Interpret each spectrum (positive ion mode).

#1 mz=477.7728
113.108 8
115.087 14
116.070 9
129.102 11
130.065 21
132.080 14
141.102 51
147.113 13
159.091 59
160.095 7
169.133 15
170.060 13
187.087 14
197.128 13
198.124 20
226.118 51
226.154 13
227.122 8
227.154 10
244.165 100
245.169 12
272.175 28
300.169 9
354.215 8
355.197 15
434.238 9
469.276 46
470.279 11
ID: Low-mass fragments fit 159.091 C10H11N2+, 147.113 C6H15N2O2+, 132.080 C9H10N+, 130.065 C9H8N+, 116.070 C5H10NO2+, 115.087 C5H11N2O+, 113.108 C6H13N2+. Commonly read as 159.091 (tryptophan immonium), 130.065 (indole methylene), though other structures fit. Elutes at 3.3 min.

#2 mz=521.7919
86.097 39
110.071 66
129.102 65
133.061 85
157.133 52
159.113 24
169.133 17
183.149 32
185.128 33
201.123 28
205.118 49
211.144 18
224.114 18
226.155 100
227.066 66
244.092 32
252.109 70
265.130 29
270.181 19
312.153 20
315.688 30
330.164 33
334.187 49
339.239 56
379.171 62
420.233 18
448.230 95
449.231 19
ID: Low-mass fragments fit 110.071 C5H8N3+, 86.097 C5H12N+. Commonly read as 110.071 (histidine immonium), 86.097 (leucine or isoleucine immonium), though other structures fit. Elutes at 3.3 min.

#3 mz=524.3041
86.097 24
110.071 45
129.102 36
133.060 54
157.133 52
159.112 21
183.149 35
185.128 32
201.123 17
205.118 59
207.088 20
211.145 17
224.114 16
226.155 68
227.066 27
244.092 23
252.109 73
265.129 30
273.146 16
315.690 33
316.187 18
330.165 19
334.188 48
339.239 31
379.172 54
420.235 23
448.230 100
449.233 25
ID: Low-mass fragments fit 110.071 C5H8N3+, 86.097 C5H12N+. Commonly read as 110.071 (histidine immonium), 86.097 (leucine or isoleucine immonium), though other structures fit. Elutes at 3.3 min.

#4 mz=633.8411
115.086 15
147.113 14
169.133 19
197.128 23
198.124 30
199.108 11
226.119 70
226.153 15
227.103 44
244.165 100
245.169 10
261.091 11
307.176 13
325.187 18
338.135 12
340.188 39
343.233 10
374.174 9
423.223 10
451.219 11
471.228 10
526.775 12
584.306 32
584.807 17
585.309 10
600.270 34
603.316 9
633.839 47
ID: Low-mass fragments fit 147.113 C6H15N2O2+, 115.086 C5H11N2O+. Elutes at 3.3 min.

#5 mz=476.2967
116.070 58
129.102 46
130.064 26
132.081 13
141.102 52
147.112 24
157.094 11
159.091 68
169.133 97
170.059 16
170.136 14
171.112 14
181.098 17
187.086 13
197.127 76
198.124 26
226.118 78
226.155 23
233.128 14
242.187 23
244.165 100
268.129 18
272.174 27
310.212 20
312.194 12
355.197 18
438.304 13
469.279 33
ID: Low-mass fragments fit 159.091 C10H11N2+, 147.112 C6H15N2O2+, 132.081 C9H10N+, 130.064 C9H8N+, 116.070 C5H10NO2+. Commonly read as 159.091 (tryptophan immonium), 130.064 (indole methylene), though other structures fit. Candidate ion formulas, none certain: C22H42N3O8+ 0.15. Elutes at 3.3 min.

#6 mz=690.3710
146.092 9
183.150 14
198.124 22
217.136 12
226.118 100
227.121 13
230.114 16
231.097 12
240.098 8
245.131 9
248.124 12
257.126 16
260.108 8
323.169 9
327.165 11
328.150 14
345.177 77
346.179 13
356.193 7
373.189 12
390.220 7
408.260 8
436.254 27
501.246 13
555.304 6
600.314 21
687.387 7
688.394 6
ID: Low-mass fragments fit 146.092 C5H12N3O2+. Elutes at 3.3 min.

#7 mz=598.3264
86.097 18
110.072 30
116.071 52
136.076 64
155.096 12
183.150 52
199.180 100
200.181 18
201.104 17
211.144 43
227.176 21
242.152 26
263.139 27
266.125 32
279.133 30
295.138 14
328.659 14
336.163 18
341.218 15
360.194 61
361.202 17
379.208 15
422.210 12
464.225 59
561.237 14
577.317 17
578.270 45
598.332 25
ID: Low-mass fragments fit 136.076 C8H10NO+, 116.071 C5H10NO2+, 86.097 C5H12N+. Commonly read as 136.076 (tyrosine immonium), 86.097 (leucine or isoleucine immonium), though other structures fit. Elutes at 3.4 min.

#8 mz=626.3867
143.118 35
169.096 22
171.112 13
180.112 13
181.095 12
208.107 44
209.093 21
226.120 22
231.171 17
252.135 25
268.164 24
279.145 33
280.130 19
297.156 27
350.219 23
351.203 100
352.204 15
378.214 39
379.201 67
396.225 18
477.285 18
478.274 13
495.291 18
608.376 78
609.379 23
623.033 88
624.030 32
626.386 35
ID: Ion formula probably C29H52N7O8+. Elutes at 3.4 min.
Assigned peaks: 143.118 C7H15N2O+; 169.096 C8H13N2O2+; 180.112 C9H14N3O+; 181.095 C7H11N5O+•; 208.107 C10H14N3O2+; 209.093 C10H13N2O3+; 231.171 C11H23N2O3+; 297.156 C13H21N4O4+; 379.201 C20H29NO6+•; 396.225 C18H30N5O5+; 478.274 C19H38N6O8+•; 495.291 C23H39N6O6+; 608.376 C29H50N7O7+ (H2O lost); 626.386 C29H52N7O8+ precursor

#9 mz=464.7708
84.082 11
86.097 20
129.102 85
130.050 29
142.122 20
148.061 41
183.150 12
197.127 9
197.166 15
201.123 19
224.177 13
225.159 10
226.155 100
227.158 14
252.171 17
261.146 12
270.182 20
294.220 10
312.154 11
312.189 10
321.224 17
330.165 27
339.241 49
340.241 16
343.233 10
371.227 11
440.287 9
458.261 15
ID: Low-mass fragments fit 130.050 C5H8NO3+. Elutes at 3.4 min.

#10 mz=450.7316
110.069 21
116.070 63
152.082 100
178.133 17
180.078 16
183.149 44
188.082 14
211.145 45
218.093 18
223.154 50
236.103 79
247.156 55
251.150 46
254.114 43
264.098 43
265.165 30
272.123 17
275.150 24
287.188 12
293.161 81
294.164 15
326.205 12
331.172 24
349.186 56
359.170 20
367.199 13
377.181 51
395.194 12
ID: Low-mass fragments fit 152.082 C7H10N3O+, 116.070 C5H10NO2+. Elutes at 3.4 min.

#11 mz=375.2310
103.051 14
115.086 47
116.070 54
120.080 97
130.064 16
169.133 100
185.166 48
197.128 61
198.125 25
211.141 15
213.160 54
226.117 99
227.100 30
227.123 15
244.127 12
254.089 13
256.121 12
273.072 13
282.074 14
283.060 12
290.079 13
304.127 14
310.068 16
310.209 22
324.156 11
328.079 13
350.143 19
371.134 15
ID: Low-mass fragments fit 120.080 C8H10N+, 116.070 C5H10NO2+, 115.086 C5H11N2O+. Commonly read as 120.080 (phenylalanine immonium), though other structures fit. Elutes at 3.4 min.

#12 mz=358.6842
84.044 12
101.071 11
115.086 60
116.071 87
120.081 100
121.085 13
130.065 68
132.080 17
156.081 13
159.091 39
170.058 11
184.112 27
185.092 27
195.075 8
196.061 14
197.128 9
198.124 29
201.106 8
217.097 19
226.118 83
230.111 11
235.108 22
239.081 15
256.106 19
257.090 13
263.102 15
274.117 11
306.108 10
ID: Low-mass fragments fit 156.081 C11H10N+, 132.080 C9H10N+, 130.065 C9H8N+, 120.081 C8H10N+, 116.071 C5H10NO2+, 115.086 C5H11N2O+, 101.071 C4H9N2O+, 84.044 C4H6NO+. Commonly read as 130.065 (indole methylene), 120.081 (phenylalanine immonium), though other structures fit. Elutes at 3.4 min.

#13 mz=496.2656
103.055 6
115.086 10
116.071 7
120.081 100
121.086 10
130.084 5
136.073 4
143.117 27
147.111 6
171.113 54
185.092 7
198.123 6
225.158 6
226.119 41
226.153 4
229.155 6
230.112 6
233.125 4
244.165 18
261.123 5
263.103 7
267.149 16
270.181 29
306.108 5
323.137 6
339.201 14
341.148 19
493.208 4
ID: Low-mass fragments fit 120.081 C8H10N+, 116.071 C5H10NO2+, 115.086 C5H11N2O+. Commonly read as 120.081 (phenylalanine immonium), though other structures fit. Elutes at 3.4 min.

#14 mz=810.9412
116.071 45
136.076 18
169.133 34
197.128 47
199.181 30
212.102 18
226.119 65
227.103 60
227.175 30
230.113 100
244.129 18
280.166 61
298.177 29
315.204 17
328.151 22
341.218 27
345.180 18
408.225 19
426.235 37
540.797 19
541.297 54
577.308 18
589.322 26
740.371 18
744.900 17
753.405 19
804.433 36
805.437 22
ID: Low-mass fragments fit 136.076 C8H10NO+, 116.071 C5H10NO2+. Commonly read as 136.076 (tyrosine immonium), though other structures fit. Elutes at 3.4 min.

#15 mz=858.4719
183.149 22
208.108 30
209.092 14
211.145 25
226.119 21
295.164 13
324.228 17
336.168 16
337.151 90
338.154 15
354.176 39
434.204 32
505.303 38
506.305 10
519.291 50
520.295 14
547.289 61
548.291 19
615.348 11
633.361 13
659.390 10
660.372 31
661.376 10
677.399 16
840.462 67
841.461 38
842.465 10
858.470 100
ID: Losses from the precursor: H2O to 840.462. Elutes at 3.4 min.

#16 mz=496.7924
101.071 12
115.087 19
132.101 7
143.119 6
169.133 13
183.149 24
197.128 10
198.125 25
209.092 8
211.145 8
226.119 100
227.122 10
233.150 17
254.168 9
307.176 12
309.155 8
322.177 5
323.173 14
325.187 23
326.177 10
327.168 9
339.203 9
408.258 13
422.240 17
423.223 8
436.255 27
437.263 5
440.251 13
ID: Low-mass fragments fit 115.087 C5H11N2O+, 101.071 C4H9N2O+. Elutes at 3.5 min.

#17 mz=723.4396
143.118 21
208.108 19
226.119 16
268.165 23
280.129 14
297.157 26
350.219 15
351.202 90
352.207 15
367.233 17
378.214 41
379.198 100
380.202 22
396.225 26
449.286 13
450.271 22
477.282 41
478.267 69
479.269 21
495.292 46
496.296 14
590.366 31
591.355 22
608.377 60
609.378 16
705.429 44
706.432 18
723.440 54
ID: Losses from the precursor: H2O to 705.429. Low-mass fragments fit 143.118 C7H15N2O+. Elutes at 3.5 min.

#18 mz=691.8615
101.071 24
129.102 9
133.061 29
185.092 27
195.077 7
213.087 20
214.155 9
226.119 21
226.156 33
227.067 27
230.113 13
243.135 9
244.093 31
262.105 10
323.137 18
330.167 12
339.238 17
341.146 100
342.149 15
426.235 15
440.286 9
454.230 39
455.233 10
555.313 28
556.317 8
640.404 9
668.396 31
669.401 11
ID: Low-mass fragments fit 129.102 C6H13N2O+, 101.071 C4H9N2O+. Elutes at 3.5 min.

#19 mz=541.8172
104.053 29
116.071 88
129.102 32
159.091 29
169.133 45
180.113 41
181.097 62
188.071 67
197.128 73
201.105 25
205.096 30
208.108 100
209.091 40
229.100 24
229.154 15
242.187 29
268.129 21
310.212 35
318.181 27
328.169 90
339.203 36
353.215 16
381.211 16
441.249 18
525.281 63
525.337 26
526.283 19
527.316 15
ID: Low-mass fragments fit 159.091 C10H11N2+, 116.071 C5H10NO2+. Commonly read as 159.091 (tryptophan immonium), though other structures fit. Elutes at 3.5 min.

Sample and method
Source: Homo sapiens
Acquired on: maXis
This injection: material: breast milk; method: positive ESI, C18 RP-UPLC, maXis Impact, 10 uL injection; clinical group: healthy; extract: methanol-water (4:1)
